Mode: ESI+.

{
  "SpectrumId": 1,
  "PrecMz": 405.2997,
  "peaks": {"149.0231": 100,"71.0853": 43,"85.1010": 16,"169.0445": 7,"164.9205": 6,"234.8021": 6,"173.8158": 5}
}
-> Tentatively 2-O-(6-methylheptyl) 1-O-nonyl benzene-1,2-dicarboxylate, CCCCCCCCCOC(=O)c1ccccc1C(=O)OCCCCCC(C)C or a related isomer (C25H40O4, [M+H]+). Likely class: Benzene and substituted derivatives. RT 251 s. Collision energy 35.
Peak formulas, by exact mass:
149.0231 C8H5O3+
85.1010 C6H13+
71.0853 C5H11+

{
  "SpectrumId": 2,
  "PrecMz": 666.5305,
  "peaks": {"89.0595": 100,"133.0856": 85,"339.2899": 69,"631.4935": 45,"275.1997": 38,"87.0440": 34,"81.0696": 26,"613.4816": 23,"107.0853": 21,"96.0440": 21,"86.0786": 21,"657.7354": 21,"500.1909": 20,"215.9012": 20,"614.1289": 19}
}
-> Best ion formula, uncertain: C39H72NO7+. A better scan would help confirm this. The spectrum may be mixed. RT 250 s. Collision energy 35.
Structure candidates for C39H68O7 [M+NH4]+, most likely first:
0.20 Uvaricin, CCCCCCCCCCC(OC(C)=O)C1CCC(C2CCC(C(O)CCCCCCCCCCCCC3=CC(C)OC3=O)O2)O1
0.80 not listed
Peak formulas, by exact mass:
631.4935 C39H67O6+ (loss of H2O + NH3)
613.4816 C39H65O5+ (loss of 2 H2O + NH3)
339.2899 C21H39O3+
275.1997 C18H27O2+
107.0853 C8H11+
96.0440 C5H6NO+
87.0440 C4H7O2+
81.0696 C6H9+

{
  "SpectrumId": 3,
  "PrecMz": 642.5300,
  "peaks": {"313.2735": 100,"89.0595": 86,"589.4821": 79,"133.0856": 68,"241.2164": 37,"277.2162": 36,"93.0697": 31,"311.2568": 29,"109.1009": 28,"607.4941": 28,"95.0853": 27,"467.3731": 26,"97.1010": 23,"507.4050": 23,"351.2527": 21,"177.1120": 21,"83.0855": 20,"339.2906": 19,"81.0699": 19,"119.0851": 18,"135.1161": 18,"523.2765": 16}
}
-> Best ion formula, uncertain: C37H72NO7+. RT 251 s. Collision energy 35.
Peak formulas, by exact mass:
607.4941 C37H67O6+ (loss of H2O + NH3)
589.4821 C37H65O5+ (loss of 2 H2O + NH3)
467.3731 C28H51O5+ (loss of C9H21NO2)
351.2527 C21H35O4+
339.2906 C24H37N+•
313.2735 C19H37O3+
311.2568 C19H35O3+
277.2162 C18H29O2+
241.2164 C15H29O2+
135.1161 C10H15+
119.0851 C9H11+
109.1009 C8H13+
97.1010 C7H13+
95.0853 C7H11+
93.0697 C7H9+
83.0855 C6H11+
81.0699 C6H9+

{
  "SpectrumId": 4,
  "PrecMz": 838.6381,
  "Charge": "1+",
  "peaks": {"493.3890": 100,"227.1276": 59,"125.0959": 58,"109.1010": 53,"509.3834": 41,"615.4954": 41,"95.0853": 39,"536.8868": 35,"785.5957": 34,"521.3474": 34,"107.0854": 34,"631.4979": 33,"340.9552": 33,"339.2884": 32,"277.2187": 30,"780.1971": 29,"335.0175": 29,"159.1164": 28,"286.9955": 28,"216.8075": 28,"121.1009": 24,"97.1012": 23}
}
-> By mass alone: 159.1164 C12H15+, 125.0959 C8H13O+, 121.1009 C9H13+, 109.1010 C8H13+, 107.0854 C8H11+, 97.1012 C7H13+, 95.0853 C7H11+. No confident formula. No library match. RT 245 s. Collision energy 35.

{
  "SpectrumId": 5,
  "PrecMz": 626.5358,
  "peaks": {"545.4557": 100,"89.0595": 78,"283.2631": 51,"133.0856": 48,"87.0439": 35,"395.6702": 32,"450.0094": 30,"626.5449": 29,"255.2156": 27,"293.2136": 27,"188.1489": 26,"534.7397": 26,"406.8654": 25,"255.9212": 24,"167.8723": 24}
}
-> By mass alone: 133.0856 C6H13O3+, 89.0595 C4H9O2+, 87.0439 C4H7O2+. Possible markers: 133.0856 (polyethylene glycol unit), 89.0595 (polyethylene glycol unit). No confident formula. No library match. RT 246 s. Collision energy 35.

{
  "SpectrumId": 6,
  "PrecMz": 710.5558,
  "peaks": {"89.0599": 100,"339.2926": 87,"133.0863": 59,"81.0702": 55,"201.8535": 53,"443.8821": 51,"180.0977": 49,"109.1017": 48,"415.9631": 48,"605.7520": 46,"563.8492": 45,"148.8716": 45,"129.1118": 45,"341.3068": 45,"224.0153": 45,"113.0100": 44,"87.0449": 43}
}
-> Best ion formula, uncertain: C41H76NO8+. A better scan would help confirm this. RT 244 s. Collision energy 35.

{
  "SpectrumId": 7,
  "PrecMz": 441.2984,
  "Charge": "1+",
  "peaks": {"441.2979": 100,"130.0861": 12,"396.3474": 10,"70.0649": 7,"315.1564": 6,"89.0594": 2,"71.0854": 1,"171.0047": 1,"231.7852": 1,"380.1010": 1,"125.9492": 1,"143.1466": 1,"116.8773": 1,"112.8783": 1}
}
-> By mass alone: 130.0861 C6H12NO2+, 89.0594 C4H9O2+, 71.0854 C5H11+, 70.0649 C4H8N+. Possible markers: 70.0649 (proline immonium). No confident formula. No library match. RT 249 s. Collision energy 35.

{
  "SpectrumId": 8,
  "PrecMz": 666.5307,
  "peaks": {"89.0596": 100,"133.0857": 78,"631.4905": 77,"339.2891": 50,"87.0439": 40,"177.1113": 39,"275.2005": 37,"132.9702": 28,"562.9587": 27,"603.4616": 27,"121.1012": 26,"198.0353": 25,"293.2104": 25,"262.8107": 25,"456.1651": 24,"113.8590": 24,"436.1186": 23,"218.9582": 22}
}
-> Best ion formula, uncertain: C39H72NO7+. A better scan would help confirm this. The spectrum may be mixed. RT 244 s. Collision energy 35.
Structure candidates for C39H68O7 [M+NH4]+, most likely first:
0.20 Uvaricin, CCCCCCCCCCC(OC(C)=O)C1CCC(C2CCC(C(O)CCCCCCCCCCCCC3=CC(C)OC3=O)O2)O1
0.80 not listed
Peak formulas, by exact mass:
631.4905 C39H67O6+ (loss of H2O + NH3)
603.4616 C37H63O6+ (loss of C2H9NO)
339.2891 C21H39O3+
293.2104 C18H29O3+
275.2005 C18H27O2+
121.1012 C9H13+
87.0439 C4H7O2+

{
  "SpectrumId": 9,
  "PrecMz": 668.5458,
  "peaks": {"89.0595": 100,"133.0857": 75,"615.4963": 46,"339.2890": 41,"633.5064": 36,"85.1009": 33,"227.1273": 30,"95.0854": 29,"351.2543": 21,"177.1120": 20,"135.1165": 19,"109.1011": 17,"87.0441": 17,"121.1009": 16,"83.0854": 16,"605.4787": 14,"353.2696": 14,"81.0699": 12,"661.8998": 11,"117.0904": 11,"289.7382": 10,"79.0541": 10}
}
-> Best ion formula, uncertain: C39H74NO7+. The spectrum may be mixed. RT 246 s. Collision energy 35.
Peak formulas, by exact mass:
633.5064 C39H69O6+ (loss of H2O + NH3)
615.4963 C39H67O5+ (loss of 2 H2O + NH3)
605.4787 C37H65O6+ (loss of C2H9NO)
353.2696 C24H35NO+•
351.2543 C24H33NO+•
339.2890 C21H39O3+
227.1273 C12H19O4+
135.1165 C10H15+
121.1009 C9H13+
117.0904 C6H13O2+
109.1011 C8H13+
95.0854 C7H11+
87.0441 C4H7O2+
85.1009 C6H13+
83.0854 C6H11+
81.0699 C6H9+
79.0541 C6H7+

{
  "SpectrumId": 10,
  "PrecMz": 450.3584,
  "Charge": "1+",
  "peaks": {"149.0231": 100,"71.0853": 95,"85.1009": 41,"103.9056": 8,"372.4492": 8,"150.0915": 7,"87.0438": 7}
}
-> By mass alone: 150.0915 C9H12NO+, 87.0438 C4H7O2+, 85.1009 C6H13+, 71.0853 C5H11+. No confident formula. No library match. RT 245 s. Collision energy 35.

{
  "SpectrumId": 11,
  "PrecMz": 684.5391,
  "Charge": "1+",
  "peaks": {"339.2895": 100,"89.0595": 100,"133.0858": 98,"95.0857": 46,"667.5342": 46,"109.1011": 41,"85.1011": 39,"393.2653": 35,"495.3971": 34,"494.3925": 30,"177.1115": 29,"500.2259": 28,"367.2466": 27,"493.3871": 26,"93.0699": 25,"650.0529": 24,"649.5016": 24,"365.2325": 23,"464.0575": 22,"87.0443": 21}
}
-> Best ion formula, uncertain: C39H74NO8+. A better scan would help confirm this. RT 245 s. Collision energy 35.
Peak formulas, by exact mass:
667.5342 C39H73NO7+•
649.5016 C39H69O7+ (loss of H2O + NH3)
493.3871 C30H53O5+ (loss of C9H21NO3)
367.2466 C21H35O5+
365.2325 C21H33O5+
339.2895 C21H39O3+
109.1011 C8H13+
95.0857 C7H11+
93.0699 C7H9+
87.0443 C4H7O2+
85.1011 C6H13+

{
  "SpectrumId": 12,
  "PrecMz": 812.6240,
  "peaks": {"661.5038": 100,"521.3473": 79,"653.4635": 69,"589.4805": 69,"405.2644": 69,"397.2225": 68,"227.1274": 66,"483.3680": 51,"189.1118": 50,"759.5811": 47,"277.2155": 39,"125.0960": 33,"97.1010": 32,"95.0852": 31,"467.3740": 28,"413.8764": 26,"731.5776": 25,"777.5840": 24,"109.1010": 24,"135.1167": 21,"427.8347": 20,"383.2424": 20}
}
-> Best ion formula, uncertain: C46H86NO10+. RT 246 s. Collision energy 35.
Peak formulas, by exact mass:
777.5840 C46H81O9+ (loss of H2O + NH3)
731.5776 C45H79O7+ (loss of CH7NO3)
653.4635 C37H65O9+ (loss of C9H21NO)
589.4805 C37H65O5+
483.3680 C28H51O6+
405.2644 C27H35NO2+•
397.2225 C21H33O7+
383.2424 C21H35O6+
277.2155 C18H29O2+
227.1274 C12H19O4+
189.1118 C9H17O4+
135.1167 C10H15+
125.0960 C8H13O+
109.1010 C8H13+
97.1010 C7H13+
95.0852 C7H11+

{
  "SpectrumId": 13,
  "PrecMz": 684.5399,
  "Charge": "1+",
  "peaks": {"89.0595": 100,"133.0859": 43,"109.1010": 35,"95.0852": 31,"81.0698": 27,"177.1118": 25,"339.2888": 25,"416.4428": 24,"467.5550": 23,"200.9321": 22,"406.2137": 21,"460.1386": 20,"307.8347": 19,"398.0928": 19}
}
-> Best ion formula, uncertain: C39H74NO8+. RT 248 s. Collision energy 35.
Structure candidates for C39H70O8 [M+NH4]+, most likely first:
0.13 Plagioneurin a, CCCCCCCCCCCCC(O)C1CCC(C(O)CC(CCCCC(O)CCCCCCCC2=CC(C)OC2=O)OC(C)=O)O1
0.05 Uvaribonin, CCCCCCCCCCCCC(O)C1CCC(C(CC(O)CCCCCCCCCC(O)CCC2=CC(C)OC2=O)OC(C)=O)O1
0.03 CCCCCCCCCCC(O)C1CCC(C2CCC(C(O)CCC(O)CCCCCCCCCC(O)CC3=CC(C)OC3=O)O2)O1
0.79 not listed
Peak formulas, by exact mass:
339.2888 C21H39O3+
109.1010 C8H13+
95.0852 C7H11+
81.0698 C6H9+

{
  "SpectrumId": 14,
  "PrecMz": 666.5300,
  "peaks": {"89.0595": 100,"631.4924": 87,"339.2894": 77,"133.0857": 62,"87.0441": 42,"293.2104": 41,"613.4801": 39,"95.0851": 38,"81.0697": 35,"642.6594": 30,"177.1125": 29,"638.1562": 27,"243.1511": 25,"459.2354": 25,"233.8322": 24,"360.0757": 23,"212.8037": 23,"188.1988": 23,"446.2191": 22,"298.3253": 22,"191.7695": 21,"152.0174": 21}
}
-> Mass differences fit H2O + NH3 to 631.4924. By mass alone: 133.0857 C6H13O3+, 95.0851 C7H11+, 89.0595 C4H9O2+, 87.0441 C4H7O2+, 81.0697 C6H9+. Possible markers: 133.0857 (polyethylene glycol unit), 89.0595 (polyethylene glycol unit). No confident formula. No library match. RT 247 s. Collision energy 35.

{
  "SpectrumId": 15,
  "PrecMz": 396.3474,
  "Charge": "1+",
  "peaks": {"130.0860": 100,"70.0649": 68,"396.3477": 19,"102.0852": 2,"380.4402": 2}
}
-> Best ion formula, uncertain: C24H46NO3+. RT 251 s. Collision energy 35.
Structure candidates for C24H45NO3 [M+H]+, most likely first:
0.11 CCCCCCCCCCCCCCOC(=O)C1CCCN1C(=O)CCCC
0.09 CCCCCCCCCCCCCCCCCC(=O)N1CCCCC1C(=O)O (in silico)
0.03 CCCCCC=CCC=CCCCCCCCCN(CC(O)CO)C(=O)CC
0.77 not listed
Peak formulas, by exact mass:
396.3477 C24H46NO3+ precursor
130.0860 C6H12NO2+
70.0649 C4H8N+

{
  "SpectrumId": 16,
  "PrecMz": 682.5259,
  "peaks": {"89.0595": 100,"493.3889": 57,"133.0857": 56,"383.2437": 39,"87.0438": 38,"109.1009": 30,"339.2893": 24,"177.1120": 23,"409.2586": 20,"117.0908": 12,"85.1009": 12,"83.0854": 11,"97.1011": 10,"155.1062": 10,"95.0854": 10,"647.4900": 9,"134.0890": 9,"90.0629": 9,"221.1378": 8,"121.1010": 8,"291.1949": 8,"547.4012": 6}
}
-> Best ion formula, uncertain: C39H72NO8+. A better scan would help confirm this. The spectrum may be mixed. RT 250 s. Collision energy 35.
Peak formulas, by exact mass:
493.3889 C30H53O5+ (loss of C9H19NO3)
409.2586 C23H37O6+
339.2893 C21H39O3+
291.1949 C18H27O3+
155.1062 C9H15O2+
121.1010 C9H13+
117.0908 C6H13O2+
109.1009 C8H13+
97.1011 C7H13+
95.0854 C7H11+
87.0438 C4H7O2+
85.1009 C6H13+
83.0854 C6H11+

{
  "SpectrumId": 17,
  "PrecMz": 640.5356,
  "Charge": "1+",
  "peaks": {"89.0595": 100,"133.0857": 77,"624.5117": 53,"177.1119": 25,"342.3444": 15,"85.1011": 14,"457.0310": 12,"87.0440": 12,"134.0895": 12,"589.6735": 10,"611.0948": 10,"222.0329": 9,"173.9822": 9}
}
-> Tentatively CCCCCCCCCCCCCCCCCCOCCOCCOCCOCCOCCOCCOCCOCCO or a related isomer (C34H70O9, [M+NH4]+). Likely class: Organooxygen compounds. RT 245 s. Collision energy 35.
Structure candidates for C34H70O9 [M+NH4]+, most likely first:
0.53 CCCCCCCCCCCCCCCCCCOCCOCCOCCOCCOCCOCCOCCOCCO
0.47 not listed
Peak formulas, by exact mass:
87.0440 C4H7O2+
85.1011 C6H13+

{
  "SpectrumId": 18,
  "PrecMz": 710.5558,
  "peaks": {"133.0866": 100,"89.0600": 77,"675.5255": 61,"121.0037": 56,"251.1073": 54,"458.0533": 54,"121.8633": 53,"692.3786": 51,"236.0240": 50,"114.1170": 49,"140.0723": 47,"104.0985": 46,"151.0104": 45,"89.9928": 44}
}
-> Best ion formula, uncertain: C41H76NO8+. Some main peaks are unassigned, so the spectrum may be mixed. RT 251 s. Collision energy 35.

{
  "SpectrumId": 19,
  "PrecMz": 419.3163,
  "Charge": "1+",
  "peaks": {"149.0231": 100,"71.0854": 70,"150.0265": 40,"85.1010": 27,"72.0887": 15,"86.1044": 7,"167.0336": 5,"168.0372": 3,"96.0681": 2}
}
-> Ion C26H43O4+, likely [M+H]+ of C26H42O4; structure open. Likely class: Benzene and substituted derivatives. RT 249 s. Collision energy 35.
Structure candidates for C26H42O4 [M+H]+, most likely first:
0.30 Diisononyl phthalate, CC(C)CCCCCCOC(=O)c1ccccc1C(=O)OCCCCCCC(C)C
0.05 Bis(3,5,5-trimethylhexyl) phthalate, CC(CCOC(=O)c1ccccc1C(=O)OCCC(C)CC(C)(C)C)CC(C)(C)C
0.03 bis(2,4-dimethylheptyl) benzene-1,2-dicarboxylate, CCCC(C)CC(C)COC(=O)c1ccccc1C(=O)OCC(C)CC(C)CCC
0.62 not listed
Peak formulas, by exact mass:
167.0336 C8H7O4+
149.0231 C8H5O3+
85.1010 C6H13+
71.0854 C5H11+

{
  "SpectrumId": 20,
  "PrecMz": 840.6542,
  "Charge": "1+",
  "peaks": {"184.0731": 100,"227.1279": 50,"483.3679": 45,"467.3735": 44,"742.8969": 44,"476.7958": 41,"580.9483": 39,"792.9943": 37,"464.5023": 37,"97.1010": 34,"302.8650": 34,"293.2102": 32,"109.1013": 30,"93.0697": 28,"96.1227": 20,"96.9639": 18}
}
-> By mass alone: 109.1013 C8H13+, 97.1010 C7H13+, 93.0697 C7H9+. No confident formula. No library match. RT 248 s. Collision energy 35.

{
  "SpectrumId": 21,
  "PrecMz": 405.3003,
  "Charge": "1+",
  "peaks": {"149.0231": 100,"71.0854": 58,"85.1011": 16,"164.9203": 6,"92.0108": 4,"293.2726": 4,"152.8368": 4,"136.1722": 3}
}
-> Tentatively 2-O-(6-methylheptyl) 1-O-nonyl benzene-1,2-dicarboxylate, CCCCCCCCCOC(=O)c1ccccc1C(=O)OCCCCCC(C)C or a related isomer (C25H40O4, [M+H]+). Likely class: Benzene and substituted derivatives. RT 247 s. Collision energy 35.
Peak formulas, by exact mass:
149.0231 C8H5O3+
85.1011 C6H13+
71.0854 C5H11+

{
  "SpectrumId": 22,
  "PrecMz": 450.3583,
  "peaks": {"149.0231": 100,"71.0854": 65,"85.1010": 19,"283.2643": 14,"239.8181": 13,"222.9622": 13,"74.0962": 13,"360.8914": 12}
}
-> By mass alone: 85.1010 C6H13+, 74.0962 C4H12N+, 71.0854 C5H11+. No confident formula. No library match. RT 250 s. Collision energy 35.

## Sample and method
Source: Homo sapiens
MS platform: Obitrap ID-X Tribrid
Method: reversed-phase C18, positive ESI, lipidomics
Decomposition stage: Fresh
Material: tibial bone
Time: 2-10 days (fresh, pre-placement)
Clinical group: deceased body donor
Dataset: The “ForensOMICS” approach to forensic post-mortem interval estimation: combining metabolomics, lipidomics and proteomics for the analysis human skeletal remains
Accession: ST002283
